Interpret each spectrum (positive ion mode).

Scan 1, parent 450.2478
**High (over 30%)** 181.085 [C10H13O3+] 216.114 [C14H16O2+•] 216.149
**Mid (5 to 30%)** 154.062 [C8H10O3+•] 169.085 [C9H13O3+] 177.874 232.108 316.871 352.867
Call: Likely 3,4-dimethyl-2,5-bis(3,4,5-trimethoxyphenyl)oxolane, COc1cc(C2OC(c3cc(OC)c(OC)c(OC)c3)C(C)C2C)cc(OC)c1OC (C24H32O7, [M+NH4]+).
Chance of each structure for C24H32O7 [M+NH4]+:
  0.76 3,4-dimethyl-2,5-bis(3,4,5-trimethoxyphenyl)oxolane, COc1cc(C2OC(c3cc(OC)c(OC)c(OC)c3)C(C)C2C)cc(OC)c1OC
  0.06 COc1cc(OC)c(C2OC(C)C(c3cc(OC)c(OC)cc3OC)C2C)cc1OC
  0.18 none of these

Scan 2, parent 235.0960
**High (over 30%)** 91.054 [C7H7+ loss of C6H8O4] 105.070 [C8H9+ loss of C5H6O4] 129.070 [C10H9+ loss of C3H6O4] 130.077 [C10H10+•] 135.080 [C9H11O+ loss of C4H4O3] 158.072 [C11H10O+•] 161.059 [C10H9O2+ loss of C3H6O2] 161.096 [C11H13O+ loss of C2H2O3] 174.068 [C11H10O2+•] 189.091 [C12H13O2+ loss of CH2O2]
Call: C13H15O4+; most likely C13H14O4 as [M+H]+. No structure assigned.

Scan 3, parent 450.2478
**High (over 30%)** 181.086 [C10H13O3+] 216.115 [C14H16O2+•]
**Mid (5 to 30%)** 68.940 107.907 154.062 [C8H10O3+•] 169.086 [C9H13O3+] 247.131 303.025 319.044 336.152
Call: Likely 3,4-dimethyl-2,5-bis(3,4,5-trimethoxyphenyl)oxolane, COc1cc(C2OC(c3cc(OC)c(OC)c(OC)c3)C(C)C2C)cc(OC)c1OC (C24H32O7, [M+NH4]+).
Chance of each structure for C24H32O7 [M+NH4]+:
  0.71 3,4-dimethyl-2,5-bis(3,4,5-trimethoxyphenyl)oxolane, COc1cc(C2OC(c3cc(OC)c(OC)c(OC)c3)C(C)C2C)cc(OC)c1OC
  0.29 none of these

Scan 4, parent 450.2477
**High (over 30%)** 181.085 [C10H13O3+] 216.115 [C14H16O2+•] 220.118 [C9H18NO5+] 220.140
**Mid (5 to 30%)** 69.898 121.102 [C9H13+] 178.848 232.954
Call: Ion formula probably C24H36NO7+.

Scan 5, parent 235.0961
**High (over 30%)** 235.097 [precursor]
**Mid (5 to 30%)** 189.092 [C12H13O2+ loss of CH2O2] 191.107 [C12H15O2+ loss of CO2] 217.087 [C13H13O3+ loss of H2O]
**Low (up to 5%)** 159.082 163.112 [C11H15O+ loss of C2O3] 166.206 173.097 [C12H13O+ loss of CH2O3] 220.117 227.897
Call: C13H15O4+; most likely C13H14O4 as [M+H]+. No structure assigned.
Chance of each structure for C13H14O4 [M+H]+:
  0.18 Clearanol C, C=C1OC(=O)c2c(O)cc(OC)c(C)c2C1C
  0.05 Sclerin, Cc1c(C)c(O)c2c(c1C)C(C)C(=O)OC2=O
  0.77 none of these

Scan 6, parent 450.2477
**High (over 30%)** 216.114 [C14H16O2+•]
**Mid (5 to 30%)** 90.070 121.950 153.825 160.917 181.086 [C10H13O3+] 220.126
Call: Tentatively 3,4-dimethyl-2,5-bis(3,4,5-trimethoxyphenyl)oxolane, COc1cc(C2OC(c3cc(OC)c(OC)c(OC)c3)C(C)C2C)cc(OC)c1OC or a related isomer (C24H32O7, [M+NH4]+).
Chance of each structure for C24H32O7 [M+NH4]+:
  0.44 3,4-dimethyl-2,5-bis(3,4,5-trimethoxyphenyl)oxolane, COc1cc(C2OC(c3cc(OC)c(OC)c(OC)c3)C(C)C2C)cc(OC)c1OC
  0.56 none of these

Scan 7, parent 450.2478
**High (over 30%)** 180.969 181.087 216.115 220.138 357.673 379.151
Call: Likely 3,4-dimethyl-2,5-bis(3,4,5-trimethoxyphenyl)oxolane, COc1cc(C2OC(c3cc(OC)c(OC)c(OC)c3)C(C)C2C)cc(OC)c1OC (C24H32O7, [M+NH4]+). Some main peaks are unassigned, so the spectrum may be mixed.

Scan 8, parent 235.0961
**High (over 30%)** 235.096 [precursor]
**Mid (5 to 30%)** 189.091 [C12H13O2+ loss of CH2O2] 191.107 [C12H15O2+ loss of CO2] 217.086 [C13H13O3+ loss of H2O]
**Low (up to 5%)** 125.076 173.096 [C12H13O+ loss of CH2O3]
Call: C13H15O4+; most likely C13H14O4 as [M+H]+. No structure assigned.

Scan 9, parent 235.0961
**High (over 30%)** 115.054 [C9H7+ loss of C4H8O4] 129.070 [C10H9+ loss of C3H6O4] 130.078 [C10H10+•] 131.086 [C10H11+ loss of C3H4O4] 135.080 [C9H11O+ loss of C4H4O3] 151.075 [C9H11O2+ loss of C4H4O2] 158.073 [C11H10O+•] 161.059 [C10H9O2+ loss of C3H6O2] 161.096 [C11H13O+ loss of C2H2O3] 174.068 [C11H10O2+•]
Call: C13H15O4+; most likely C13H14O4 as [M+H]+. No structure assigned.
Chance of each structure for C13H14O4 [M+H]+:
  0.07 COc1cc(O)c(C)cc1C1OC(=O)C2CC21
  0.04 Sclerin, Cc1c(C)c(O)c2c(c1C)C(C)C(=O)OC2=O
  0.03 Clearanol C, C=C1OC(=O)c2c(O)cc(OC)c(C)c2C1C
  0.86 none of these

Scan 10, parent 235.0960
**High (over 30%)** 235.096 [precursor]
**Mid (5 to 30%)** 189.091 [C12H13O2+ loss of CH2O2] 191.106 [C12H15O2+ loss of CO2] 217.087 [C13H13O3+ loss of H2O]
Call: C13H15O4+; most likely C13H14O4 as [M+H]+. No structure assigned.

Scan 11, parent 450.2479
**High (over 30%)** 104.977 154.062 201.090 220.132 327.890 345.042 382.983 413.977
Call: Ion formula probably C24H36NO7+. This scan alone may not settle the call. Some main peaks are unassigned, so the spectrum may be mixed.

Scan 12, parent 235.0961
**High (over 30%)** 235.096 [precursor]
**Mid (5 to 30%)** 98.918 189.090 [C12H13O2+ loss of CH2O2] 191.105 217.086 [C13H13O3+ loss of H2O] 220.118
**Low (up to 5%)** 220.141
Call: C13H15O4+; most likely C13H14O4 as [M+H]+. No structure assigned.
Chance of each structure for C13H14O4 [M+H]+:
  0.18 Clearanol C, C=C1OC(=O)c2c(O)cc(OC)c(C)c2C1C
  0.05 Sclerin, Cc1c(C)c(O)c2c(c1C)C(C)C(=O)OC2=O
  0.77 none of these

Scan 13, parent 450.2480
**High (over 30%)** 181.086 [C10H13O3+] 195.099 216.114 [C14H16O2+•] 220.129 232.109 [C14H16O3+•] 247.134 [C15H19O3+] 311.365 315.808
Call: Ion formula C24H36NO7+; adduct and structure open.

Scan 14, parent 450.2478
**High (over 30%)** 126.838 138.964 181.086 [C10H13O3+] 195.990 216.114 [C14H16O2+•] 247.132 [C15H19O3+] 366.875
Call: Tentatively 3,4-dimethyl-2,5-bis(3,4,5-trimethoxyphenyl)oxolane, COc1cc(C2OC(c3cc(OC)c(OC)c(OC)c3)C(C)C2C)cc(OC)c1OC (C24H32O7, [M+NH4]+).
Chance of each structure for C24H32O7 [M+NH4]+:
  0.51 3,4-dimethyl-2,5-bis(3,4,5-trimethoxyphenyl)oxolane, COc1cc(C2OC(c3cc(OC)c(OC)c(OC)c3)C(C)C2C)cc(OC)c1OC
  0.04 COc1cc(OC)c(C2OC(C)C(c3cc(OC)c(OC)cc3OC)C2C)cc1OC
  0.45 none of these

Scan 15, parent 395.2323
**High (over 30%)** 337.190 [C21H25N2O2+ loss of C3H6O]
**Mid (5 to 30%)** 216.129 305.164 [C20H21N2O+ loss of C4H10O2]
**Low (up to 5%)** 395.235 [precursor]
Call: Ion formula probably C24H31N2O3+.

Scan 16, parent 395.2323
**High (over 30%)** 337.191 [C21H25N2O2+ loss of C3H6O]
**Mid (5 to 30%)** 216.130
**Low (up to 5%)** 228.102 305.165
Call: Ion formula probably C24H31N2O3+.

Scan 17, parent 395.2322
**High (over 30%)** 337.191 [C21H25N2O2+ loss of C3H6O]
**Mid (5 to 30%)** 216.115 [C14H16O2+•] 337.147
**Low (up to 5%)** 192.797 198.916 304.264
Call: Ion formula probably C24H31N2O3+.
